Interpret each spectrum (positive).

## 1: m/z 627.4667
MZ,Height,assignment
79.0538,7,C6H7+
81.0695,12,C6H9+
87.0435,11,C4H7O2+
89.0592,100,C4H9O2+
93.0694,9,C7H9+
95.0853,9,C7H11+
109.1011,4,C8H13+
119.0852,7,C9H11+
121.1009,6,C9H13+
133.0855,32,C6H13O3+
147.1162,8,C11H15+
177.1126,5,
275.2018,5,
Identity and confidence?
Ion formula probably C32H67O11+. This ion alone may not settle the call. Retention time: 808 s.

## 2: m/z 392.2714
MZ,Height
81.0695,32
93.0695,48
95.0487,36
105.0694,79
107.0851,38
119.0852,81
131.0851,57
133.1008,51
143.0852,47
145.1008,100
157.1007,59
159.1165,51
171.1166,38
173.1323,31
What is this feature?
By mass alone: 173.1323 C13H17+, 171.1166 C13H15+, 159.1165 C12H15+, 157.1007 C12H13+, 145.1008 C11H13+, 143.0852 C11H11+, 133.1008 C10H13+, 131.0851 C10H11+, 119.0852 C9H11+, 107.0851 C8H11+, 105.0694 C8H9+, 95.0487 C6H7O+, 93.0695 C7H9+, 81.0695 C6H9+. Ranked ion formulas (unconfirmed): C24H39ClNO+ 0.17. Retention time: 807 s.

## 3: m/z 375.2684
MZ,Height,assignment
81.0695,57,C6H9+
91.0539,39,C7H7+
93.0696,94,C7H9+
95.0488,44,C6H7O+
95.0852,52,C7H11+
105.0696,100,C8H9+
107.0853,55,C8H11+
119.0853,96,C9H11+
121.1009,84,C9H13+
131.0853,51,C10H11+
133.1011,54,C10H13+
145.1011,78,C11H13+
157.1011,52,C12H13+
159.1168,41,C12H15+
What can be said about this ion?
Ion formula probably C27H35O+. Retention time: 807 s.
Chance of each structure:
  3-hydroxy-10'-apo-alpha-carotenal, CC(C=CC=O)=CC=CC=C(C)C=CC=C(C)C=CC1C(C)=CC(O)CC1(C)C as [M+H-H2O]+: 0.13
  CC(C=CC=O)=CC=CC=C(C)C=CC=C(C)C=CC1C(C)=CC=CC1(C)C as [M+H]+ (in silico): 0.09
  something else: 0.78

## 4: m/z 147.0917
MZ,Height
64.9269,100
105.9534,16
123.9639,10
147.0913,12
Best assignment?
Ion formula probably C9H11N2+. This spectrum alone may not be enough to confirm it. Much of the strong signal is not assigned to this ion. Retention time: 806 s.

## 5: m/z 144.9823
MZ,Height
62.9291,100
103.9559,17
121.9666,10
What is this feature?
Likely inorganic or metal-containing ion. Retention time: 796 s.

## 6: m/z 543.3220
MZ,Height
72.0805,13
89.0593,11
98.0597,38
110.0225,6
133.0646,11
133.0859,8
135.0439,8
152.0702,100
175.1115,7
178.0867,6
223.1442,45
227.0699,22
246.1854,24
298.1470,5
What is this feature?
Ranked ion formulas (unconfirmed): C34H43N2O4+ 0.52. If right, neutral C34H42N2O4, [M+H]+. Under C34H43N2O4+: fragment formulas: 246.1854 C16H24NO+, 227.0699 C14H11O3+, 223.1442 C12H19N2O2+, 175.1115 C12H15O+, 152.0702 C8H10NO2+, 135.0439 C8H7O2+, 133.0646 C9H9O+, 110.0225 C5H4NO2+, 98.0597 C5H8NO+, 72.0805 C4H10N+. Retention time: 801 s.

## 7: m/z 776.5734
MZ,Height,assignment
87.0437,17,C4H7O2+
89.0593,100,C4H9O2+
131.0695,5,C6H11O3+
133.0856,66,C6H13O3+
177.1117,8,C8H17O4+
Identity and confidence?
Ion formula probably C38H82NO14+. Class: Organooxygen compounds. Retention time: 802 s.
Chance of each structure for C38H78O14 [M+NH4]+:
  CCCCCCCCCCCCOCCOCCOCCOCCOCCOCCOCCOCCOCCOCCOCCOCCOCCO: 0.42
  something else: 0.58

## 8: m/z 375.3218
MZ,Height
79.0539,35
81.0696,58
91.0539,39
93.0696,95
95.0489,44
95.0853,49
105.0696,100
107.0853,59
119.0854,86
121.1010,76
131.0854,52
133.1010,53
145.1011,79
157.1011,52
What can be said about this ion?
By mass alone: 157.1011 C12H13+, 145.1011 C11H13+, 133.1010 C10H13+, 131.0854 C10H11+, 121.1010 C9H13+, 119.0854 C9H11+, 107.0853 C8H11+, 105.0696 C8H9+, 95.0853 C7H11+, 95.0489 C6H7O+, 93.0696 C7H9+, 91.0539 C7H7+, 81.0696 C6H9+, 79.0539 C6H7+. Retention time: 807 s.

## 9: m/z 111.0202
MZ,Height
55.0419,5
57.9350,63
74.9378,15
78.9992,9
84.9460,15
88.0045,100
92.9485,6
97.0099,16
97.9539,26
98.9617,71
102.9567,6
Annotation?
Likely inorganic or metal-containing ion. Retention time: 794 s.

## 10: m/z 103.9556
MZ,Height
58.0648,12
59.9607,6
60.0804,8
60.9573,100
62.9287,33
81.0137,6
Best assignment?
Likely inorganic or metal-containing ion. Retention time: 790 s.

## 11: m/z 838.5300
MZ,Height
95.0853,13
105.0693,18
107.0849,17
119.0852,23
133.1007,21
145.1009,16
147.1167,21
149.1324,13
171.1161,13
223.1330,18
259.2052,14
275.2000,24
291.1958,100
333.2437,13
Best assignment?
By mass alone: 171.1161 C13H15+, 149.1324 C11H17+, 147.1167 C11H15+, 145.1009 C11H13+, 133.1007 C10H13+, 119.0852 C9H11+, 107.0849 C8H11+, 105.0693 C8H9+, 95.0853 C7H11+. Retention time: 803 s.

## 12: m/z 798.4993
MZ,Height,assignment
93.0696,26,C7H9+
105.0695,22,C8H9+
109.0644,18,C7H9O+
119.0854,21,C9H11+
133.1006,22,C10H13+
145.1010,20,C11H13+
147.1165,48,C11H15+
161.1319,18,C12H17+
171.1165,31,C13H15+
189.1275,21,C13H17O+
207.1378,25,C13H19O2+
275.2007,100,C18H27O2+
281.1749,53,C16H25O4+
349.2383,22,C24H31NO+•
Which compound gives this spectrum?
Ion formula probably C42H72NO13+. Retention time: 796 s.

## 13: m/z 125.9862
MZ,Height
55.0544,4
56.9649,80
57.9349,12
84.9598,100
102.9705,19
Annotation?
Likely calcium adduct ion: CaC3H4NO2+. Retention time: 793 s.

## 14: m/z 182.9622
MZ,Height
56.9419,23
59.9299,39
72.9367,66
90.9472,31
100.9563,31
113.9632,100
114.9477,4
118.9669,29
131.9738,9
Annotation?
Likely inorganic or metal-containing ion. Retention time: 798 s.

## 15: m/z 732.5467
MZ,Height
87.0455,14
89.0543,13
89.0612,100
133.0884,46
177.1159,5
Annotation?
The ion is C36H78NO13+. A better scan would help confirm this. Much of the strong signal is not assigned to this ion. Retention time: 808 s.

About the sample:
Sample origin: Piper arboreum
Preparation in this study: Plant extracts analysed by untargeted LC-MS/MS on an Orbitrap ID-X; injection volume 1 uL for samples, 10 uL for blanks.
Method: Orbitrap ID-X, LC-MS/MS
Data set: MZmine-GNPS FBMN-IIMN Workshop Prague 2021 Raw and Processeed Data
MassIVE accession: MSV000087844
